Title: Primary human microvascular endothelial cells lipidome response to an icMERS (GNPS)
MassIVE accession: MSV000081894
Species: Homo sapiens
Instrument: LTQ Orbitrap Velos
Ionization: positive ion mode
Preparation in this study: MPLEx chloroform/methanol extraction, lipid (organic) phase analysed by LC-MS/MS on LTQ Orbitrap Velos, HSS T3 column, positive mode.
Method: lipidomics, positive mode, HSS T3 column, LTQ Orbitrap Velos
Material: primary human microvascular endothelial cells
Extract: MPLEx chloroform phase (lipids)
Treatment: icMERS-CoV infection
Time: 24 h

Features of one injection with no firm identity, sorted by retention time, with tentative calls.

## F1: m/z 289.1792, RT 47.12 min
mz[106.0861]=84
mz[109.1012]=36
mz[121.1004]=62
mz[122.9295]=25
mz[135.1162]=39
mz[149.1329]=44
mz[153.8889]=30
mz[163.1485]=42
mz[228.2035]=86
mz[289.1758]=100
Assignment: Ion formula probably C18H25O3+.

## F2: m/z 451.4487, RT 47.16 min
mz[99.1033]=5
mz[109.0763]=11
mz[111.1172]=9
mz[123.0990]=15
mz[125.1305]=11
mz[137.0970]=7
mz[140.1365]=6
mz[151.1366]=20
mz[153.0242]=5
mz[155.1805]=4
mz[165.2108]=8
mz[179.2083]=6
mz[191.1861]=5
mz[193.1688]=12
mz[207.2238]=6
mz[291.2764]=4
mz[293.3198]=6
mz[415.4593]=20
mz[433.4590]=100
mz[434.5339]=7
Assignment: Small ions: 111.1172 C8H15+, 109.0763 C6H9N2+.

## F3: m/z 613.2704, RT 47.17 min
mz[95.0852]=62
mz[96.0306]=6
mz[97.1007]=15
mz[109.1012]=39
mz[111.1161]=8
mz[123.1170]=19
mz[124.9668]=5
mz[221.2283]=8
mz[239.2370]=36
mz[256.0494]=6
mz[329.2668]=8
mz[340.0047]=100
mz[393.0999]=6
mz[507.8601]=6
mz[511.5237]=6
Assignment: Small ions: 123.1170 C9H15+, 111.1161 C8H15+, 109.1012 C8H13+, 97.1007 C7H13+, 95.0852 C7H11+.

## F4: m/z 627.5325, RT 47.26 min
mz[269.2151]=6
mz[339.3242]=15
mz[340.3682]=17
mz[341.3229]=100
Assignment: Ion formula C41H71O4+; adduct and structure open. A better scan would help confirm this.

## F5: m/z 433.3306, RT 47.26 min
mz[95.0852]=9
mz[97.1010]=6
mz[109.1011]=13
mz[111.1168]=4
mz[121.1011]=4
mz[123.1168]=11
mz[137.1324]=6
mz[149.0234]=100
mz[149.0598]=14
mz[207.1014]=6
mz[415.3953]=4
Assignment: Likely formula C27H44O4 ([M+H]+, ion C27H45O4+). Class: Benzene and substituted derivatives. Estimated probability 0.84.
Fragment ions: 95.0852 C7H11+; 97.1010 C7H13+; 109.1011 C8H13+; 111.1168 C8H15+; 121.1011 C9H13+; 123.1168 C9H15+; 137.1324 C10H17+; 149.0234 C8H5O3+; 149.0598 C9H9O2+; 207.1014 C12H15O3+

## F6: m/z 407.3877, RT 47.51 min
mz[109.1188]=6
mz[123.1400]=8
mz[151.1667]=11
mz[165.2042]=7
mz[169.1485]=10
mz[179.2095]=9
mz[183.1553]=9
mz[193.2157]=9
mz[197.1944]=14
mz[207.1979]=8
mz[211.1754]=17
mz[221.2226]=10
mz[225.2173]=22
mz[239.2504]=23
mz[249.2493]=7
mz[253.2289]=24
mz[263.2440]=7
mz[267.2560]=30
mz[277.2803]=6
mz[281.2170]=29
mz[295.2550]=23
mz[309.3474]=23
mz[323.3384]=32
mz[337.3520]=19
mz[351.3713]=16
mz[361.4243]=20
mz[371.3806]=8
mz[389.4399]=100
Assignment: Ion formula probably C27H51O2+. A better scan would help confirm this. Some main peaks are unassigned, so the spectrum may be mixed.

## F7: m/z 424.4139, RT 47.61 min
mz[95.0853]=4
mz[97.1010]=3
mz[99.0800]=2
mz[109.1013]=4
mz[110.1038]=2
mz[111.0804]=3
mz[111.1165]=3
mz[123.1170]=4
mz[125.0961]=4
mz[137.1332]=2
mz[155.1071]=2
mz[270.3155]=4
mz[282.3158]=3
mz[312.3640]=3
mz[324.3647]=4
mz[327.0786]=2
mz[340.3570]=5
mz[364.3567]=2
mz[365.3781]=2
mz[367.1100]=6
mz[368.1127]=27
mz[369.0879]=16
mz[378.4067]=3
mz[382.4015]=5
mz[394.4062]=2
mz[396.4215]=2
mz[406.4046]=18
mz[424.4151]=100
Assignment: Ion formula probably C27H54NO2+. This ion alone may not settle the call.

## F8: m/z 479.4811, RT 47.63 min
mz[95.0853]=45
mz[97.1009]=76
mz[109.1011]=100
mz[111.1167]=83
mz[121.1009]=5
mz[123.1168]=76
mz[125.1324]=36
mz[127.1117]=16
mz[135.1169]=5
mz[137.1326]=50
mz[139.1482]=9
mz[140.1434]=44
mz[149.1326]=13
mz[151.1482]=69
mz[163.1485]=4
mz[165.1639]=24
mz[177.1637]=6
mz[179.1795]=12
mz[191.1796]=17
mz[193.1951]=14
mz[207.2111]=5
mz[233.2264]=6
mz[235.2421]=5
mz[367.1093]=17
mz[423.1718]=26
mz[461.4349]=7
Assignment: Ion formula probably C32H63O2+. A better scan would help confirm this. Estimated probability 0.80.
Fragment ions: 95.0853 C7H11+; 97.1009 C7H13+; 109.1011 C8H13+; 111.1167 C8H15+; 121.1009 C9H13+; 123.1168 C9H15+; 125.1324 C9H17+; 127.1117 C8H15O+; 135.1169 C10H15+; 137.1326 C10H17+; 139.1482 C10H19+; 149.1326 C11H17+; 151.1482 C11H19+; 163.1485 C12H19+; 165.1639 C12H21+; 177.1637 C13H21+; 179.1795 C13H23+; 191.1796 C14H23+; 193.1951 C14H25+; 207.2111 C15H27+; 233.2264 C17H29+; 235.2421 C17H31+

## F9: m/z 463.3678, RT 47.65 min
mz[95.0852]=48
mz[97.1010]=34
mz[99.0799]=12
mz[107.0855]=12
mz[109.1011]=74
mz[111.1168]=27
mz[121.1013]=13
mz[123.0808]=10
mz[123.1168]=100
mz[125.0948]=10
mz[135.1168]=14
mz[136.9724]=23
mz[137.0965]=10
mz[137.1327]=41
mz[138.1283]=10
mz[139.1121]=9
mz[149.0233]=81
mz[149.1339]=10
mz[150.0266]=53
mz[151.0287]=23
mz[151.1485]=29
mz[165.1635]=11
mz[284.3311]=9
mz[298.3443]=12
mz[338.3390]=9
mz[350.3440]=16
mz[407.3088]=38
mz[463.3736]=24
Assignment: Small ions: 165.1635 C12H21+, 151.1485 C11H19+, 139.1121 C9H15O+, 138.1283 C9H16N+, 137.1327 C10H17+, 137.0965 C9H13O+, 135.1168 C10H15+, 123.1168 C9H15+, 123.0808 C8H11O+, 121.1013 C9H13+, 111.1168 C8H15+, 109.1011 C8H13+, 107.0855 C8H11+, 97.1010 C7H13+, 95.0852 C7H11+.

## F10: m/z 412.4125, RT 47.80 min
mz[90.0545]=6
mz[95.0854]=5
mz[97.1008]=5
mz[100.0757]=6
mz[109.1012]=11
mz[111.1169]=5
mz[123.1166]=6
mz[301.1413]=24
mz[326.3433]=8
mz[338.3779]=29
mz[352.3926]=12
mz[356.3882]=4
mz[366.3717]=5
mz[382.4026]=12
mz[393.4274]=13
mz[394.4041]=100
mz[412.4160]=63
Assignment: Likely formula C26H53NO2 ([M+H]+, ion C26H54NO2+). A better scan would help confirm this. Estimated probability 0.75.
Fragment ions: 90.0545 C3H8NO2+; 95.0854 C7H11+; 97.1008 C7H13+; 100.0757 C5H10NO+; 109.1012 C8H13+; 111.1169 C8H15+; 123.1166 C9H15+; 338.3779 C23H48N+ loss of C3H6O2; 352.3926 C24H50N+ loss of C2H4O2; 356.3882 C23H50NO+ loss of C3H4O; 366.3717 C24H48NO+ loss of C2H6O; 382.4026 C25H52NO+ loss of CH2O; 394.4041 C26H52NO+ loss of H2O; 412.4160 precursor

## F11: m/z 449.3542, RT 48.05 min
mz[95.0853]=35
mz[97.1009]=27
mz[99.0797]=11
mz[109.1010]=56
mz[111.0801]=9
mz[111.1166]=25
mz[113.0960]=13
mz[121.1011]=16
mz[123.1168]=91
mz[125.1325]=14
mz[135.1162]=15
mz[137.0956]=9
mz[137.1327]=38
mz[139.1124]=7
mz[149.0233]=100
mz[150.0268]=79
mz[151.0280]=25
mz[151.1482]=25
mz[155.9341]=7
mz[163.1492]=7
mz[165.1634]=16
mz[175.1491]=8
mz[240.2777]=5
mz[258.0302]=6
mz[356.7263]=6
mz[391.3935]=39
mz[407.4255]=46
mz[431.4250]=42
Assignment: Small ions: 165.1634 C12H21+, 151.1482 C11H19+, 139.1124 C9H15O+, 137.1327 C10H17+, 135.1162 C10H15+, 125.1325 C9H17+, 123.1168 C9H15+, 121.1011 C9H13+, 113.0960 C7H13O+, 111.1166 C8H15+, 109.1010 C8H13+, 97.1009 C7H13+, 95.0853 C7H11+.

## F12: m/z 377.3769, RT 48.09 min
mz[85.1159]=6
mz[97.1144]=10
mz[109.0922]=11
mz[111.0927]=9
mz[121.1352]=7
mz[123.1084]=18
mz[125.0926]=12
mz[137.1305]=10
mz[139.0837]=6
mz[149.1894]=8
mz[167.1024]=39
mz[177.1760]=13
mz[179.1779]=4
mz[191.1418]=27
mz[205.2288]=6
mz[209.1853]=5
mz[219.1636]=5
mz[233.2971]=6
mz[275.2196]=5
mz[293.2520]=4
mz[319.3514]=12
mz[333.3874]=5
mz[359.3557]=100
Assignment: Ion formula probably C26H49O+. A better scan would help confirm this. Some main peaks are unassigned, so the spectrum may be mixed.

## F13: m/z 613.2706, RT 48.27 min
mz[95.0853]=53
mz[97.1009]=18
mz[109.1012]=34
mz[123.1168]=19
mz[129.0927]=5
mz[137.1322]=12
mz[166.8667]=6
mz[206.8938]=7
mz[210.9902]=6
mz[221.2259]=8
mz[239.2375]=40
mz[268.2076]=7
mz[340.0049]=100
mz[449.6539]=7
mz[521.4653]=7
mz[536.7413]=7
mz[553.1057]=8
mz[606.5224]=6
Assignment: Tentative formulas, best first: C27H41N4O12+ 0.09. Small ions: 137.1322 C10H17+, 123.1168 C9H15+, 109.1012 C8H13+, 97.1009 C7H13+, 95.0853 C7H11+.

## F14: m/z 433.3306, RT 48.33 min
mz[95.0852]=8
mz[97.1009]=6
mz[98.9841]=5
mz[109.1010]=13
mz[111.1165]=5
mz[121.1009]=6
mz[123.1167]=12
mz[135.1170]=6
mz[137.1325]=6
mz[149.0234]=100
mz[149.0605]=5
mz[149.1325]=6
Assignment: Likely formula C27H44O4 ([M+H]+, ion C27H45O4+). Class: Benzene and substituted derivatives. Estimated probability 0.85.
Fragment ions: 95.0852 C7H11+; 97.1009 C7H13+; 109.1010 C8H13+; 111.1165 C8H15+; 121.1009 C9H13+; 123.1167 C9H15+; 135.1170 C10H15+; 137.1325 C10H17+; 149.0234 C8H5O3+; 149.0605 C9H9O2+; 149.1325 C11H17+

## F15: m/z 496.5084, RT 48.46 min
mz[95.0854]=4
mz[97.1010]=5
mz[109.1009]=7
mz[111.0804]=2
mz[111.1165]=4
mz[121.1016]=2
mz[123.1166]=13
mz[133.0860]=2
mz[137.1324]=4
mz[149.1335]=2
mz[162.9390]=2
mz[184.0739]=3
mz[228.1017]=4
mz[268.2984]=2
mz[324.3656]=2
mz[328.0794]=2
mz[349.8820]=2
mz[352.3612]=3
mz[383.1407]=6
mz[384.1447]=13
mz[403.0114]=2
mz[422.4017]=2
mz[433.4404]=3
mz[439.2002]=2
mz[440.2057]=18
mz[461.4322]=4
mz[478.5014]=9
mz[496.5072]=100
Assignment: Ion formula C32H66NO2+; adduct and structure open. A better scan would help confirm this.

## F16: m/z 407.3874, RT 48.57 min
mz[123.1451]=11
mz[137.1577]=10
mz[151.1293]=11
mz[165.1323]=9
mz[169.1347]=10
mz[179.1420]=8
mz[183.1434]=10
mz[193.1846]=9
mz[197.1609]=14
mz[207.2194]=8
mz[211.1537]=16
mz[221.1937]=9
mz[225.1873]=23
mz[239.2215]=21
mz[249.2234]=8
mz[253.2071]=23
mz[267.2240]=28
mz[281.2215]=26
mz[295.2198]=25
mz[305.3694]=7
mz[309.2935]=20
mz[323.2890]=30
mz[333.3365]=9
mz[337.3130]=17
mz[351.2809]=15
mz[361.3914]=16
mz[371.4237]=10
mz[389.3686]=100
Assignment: Ion formula C27H51O2+; adduct and structure open. A better scan would help confirm this. Some main peaks are unassigned, so the spectrum may be mixed.

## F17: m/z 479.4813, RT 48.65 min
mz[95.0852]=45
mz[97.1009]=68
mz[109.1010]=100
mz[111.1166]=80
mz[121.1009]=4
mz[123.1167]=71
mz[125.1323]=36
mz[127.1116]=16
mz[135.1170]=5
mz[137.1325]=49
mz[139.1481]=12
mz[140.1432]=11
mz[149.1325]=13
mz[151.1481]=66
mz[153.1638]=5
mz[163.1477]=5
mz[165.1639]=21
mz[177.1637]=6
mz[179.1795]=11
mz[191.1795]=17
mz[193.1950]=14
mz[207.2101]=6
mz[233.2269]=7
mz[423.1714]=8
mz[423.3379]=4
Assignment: Ion formula probably C32H63O2+. A better scan would help confirm this. Estimated probability 0.78.
Fragment ions: 95.0852 C7H11+; 97.1009 C7H13+; 109.1010 C8H13+; 111.1166 C8H15+; 121.1009 C9H13+; 123.1167 C9H15+; 125.1323 C9H17+; 127.1116 C8H15O+; 135.1170 C10H15+; 137.1325 C10H17+; 139.1481 C10H19+; 149.1325 C11H17+; 151.1481 C11H19+; 153.1638 C11H21+; 163.1477 C12H19+; 165.1639 C12H21+; 177.1637 C13H21+; 179.1795 C13H23+; 191.1795 C14H23+; 193.1950 C14H25+; 207.2101 C15H27+; 233.2269 C17H29+

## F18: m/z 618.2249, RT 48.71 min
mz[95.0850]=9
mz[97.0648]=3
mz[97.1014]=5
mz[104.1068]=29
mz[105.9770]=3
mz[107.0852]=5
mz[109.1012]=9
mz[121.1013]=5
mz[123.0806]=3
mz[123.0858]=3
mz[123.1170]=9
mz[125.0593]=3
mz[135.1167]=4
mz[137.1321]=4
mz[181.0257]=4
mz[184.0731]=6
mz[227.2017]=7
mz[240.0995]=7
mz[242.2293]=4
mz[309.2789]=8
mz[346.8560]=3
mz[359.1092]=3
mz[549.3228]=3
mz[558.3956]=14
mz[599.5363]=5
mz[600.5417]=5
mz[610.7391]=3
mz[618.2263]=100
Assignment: Small ions: 137.1321 C10H17+, 135.1167 C10H15+, 123.1170 C9H15+, 123.0806 C8H11O+, 121.1013 C9H13+, 109.1012 C8H13+, 107.0852 C8H11+, 104.1068 C5H14NO+, 97.1014 C7H13+, 97.0648 C6H9O+, 95.0850 C7H11+. Possible markers: 104.1068 (choline).

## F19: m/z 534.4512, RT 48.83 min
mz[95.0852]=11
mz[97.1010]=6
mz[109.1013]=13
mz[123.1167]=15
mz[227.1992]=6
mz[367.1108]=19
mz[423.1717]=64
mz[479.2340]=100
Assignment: Small ions: 123.1167 C9H15+, 109.1013 C8H13+, 97.1010 C7H13+, 95.0852 C7H11+.
